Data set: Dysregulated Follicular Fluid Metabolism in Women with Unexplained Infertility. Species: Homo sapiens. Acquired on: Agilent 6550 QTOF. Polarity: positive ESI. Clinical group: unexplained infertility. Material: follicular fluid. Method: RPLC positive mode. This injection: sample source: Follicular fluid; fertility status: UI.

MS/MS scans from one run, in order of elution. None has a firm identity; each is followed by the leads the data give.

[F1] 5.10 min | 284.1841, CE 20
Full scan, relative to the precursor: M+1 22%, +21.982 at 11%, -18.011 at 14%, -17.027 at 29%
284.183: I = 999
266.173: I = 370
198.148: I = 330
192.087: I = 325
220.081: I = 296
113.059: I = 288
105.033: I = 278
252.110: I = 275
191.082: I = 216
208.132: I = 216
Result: Tentative composition C15H26NO4+.

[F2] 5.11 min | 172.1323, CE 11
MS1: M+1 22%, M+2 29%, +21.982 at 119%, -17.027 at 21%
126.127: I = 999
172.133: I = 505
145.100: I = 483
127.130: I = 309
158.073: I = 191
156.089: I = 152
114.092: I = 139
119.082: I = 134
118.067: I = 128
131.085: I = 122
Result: Ion formula C9H18NO2+; adduct and structure open.

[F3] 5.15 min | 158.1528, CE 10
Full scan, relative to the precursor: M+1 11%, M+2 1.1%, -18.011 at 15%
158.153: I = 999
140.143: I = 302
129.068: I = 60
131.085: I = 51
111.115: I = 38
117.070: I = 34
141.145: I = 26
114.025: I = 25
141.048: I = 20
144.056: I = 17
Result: Tentative composition C9H20NO+. (p = 0.81).
Chance of each structure for C9H19NO [M+H]+: 1-methyl-5-propan-2-ylpiperidin-2-ol, CC(C)C1CCC(O)N(C)C1 (11%); none of these (89%)
Annotated peaks: 140.143 C9H18N+; 158.153 C9H20NO+ precursor

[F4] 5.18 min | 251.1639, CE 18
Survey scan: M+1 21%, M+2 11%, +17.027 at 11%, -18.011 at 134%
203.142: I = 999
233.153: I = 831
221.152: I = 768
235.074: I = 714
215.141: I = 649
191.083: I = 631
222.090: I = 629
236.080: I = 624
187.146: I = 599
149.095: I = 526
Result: Ion C15H23O3+, likely [M+H]+ of C15H22O3; structure open. (p = 0.84).
Annotated peaks: 149.095 C10H13O+; 187.146 C14H19+; 203.142 C14H19O+; 215.141 C15H19O+; 221.152 C14H21O2+; 233.153 C15H21O2+

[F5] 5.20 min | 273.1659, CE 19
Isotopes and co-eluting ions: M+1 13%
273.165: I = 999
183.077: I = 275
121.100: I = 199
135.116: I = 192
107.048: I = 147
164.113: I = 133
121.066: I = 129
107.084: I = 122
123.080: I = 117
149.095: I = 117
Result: Fragments with one fitting formula: 135.116 C10H15+. No formula scored well. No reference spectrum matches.

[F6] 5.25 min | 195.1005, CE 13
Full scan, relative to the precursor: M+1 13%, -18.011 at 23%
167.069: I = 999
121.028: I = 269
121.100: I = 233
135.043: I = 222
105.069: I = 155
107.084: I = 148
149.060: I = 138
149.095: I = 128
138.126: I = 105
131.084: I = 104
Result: Ion C11H15O3+, likely [M+H]+ of C11H14O3; structure open. (p = 0.84).
Annotated peaks: 105.069 C8H9+; 107.084 C8H11+; 121.028 C7H5O2+; 121.100 C9H13+; 135.043 C8H7O2+; 149.095 C10H13O+; 167.069 C9H11O3+

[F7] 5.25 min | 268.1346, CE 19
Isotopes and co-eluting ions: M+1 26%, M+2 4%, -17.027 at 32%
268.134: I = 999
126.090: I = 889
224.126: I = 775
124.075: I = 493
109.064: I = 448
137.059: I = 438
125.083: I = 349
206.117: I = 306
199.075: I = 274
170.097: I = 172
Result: Fragments with one fitting formula: 124.075 C7H10NO+. No formula scored well. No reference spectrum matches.

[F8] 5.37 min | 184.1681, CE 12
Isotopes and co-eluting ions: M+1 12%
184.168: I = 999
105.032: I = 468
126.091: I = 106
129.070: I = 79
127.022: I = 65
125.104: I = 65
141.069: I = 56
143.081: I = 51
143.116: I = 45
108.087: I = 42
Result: Fragments with one fitting formula: 126.091 C7H12NO+. No formula scored well. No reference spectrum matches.
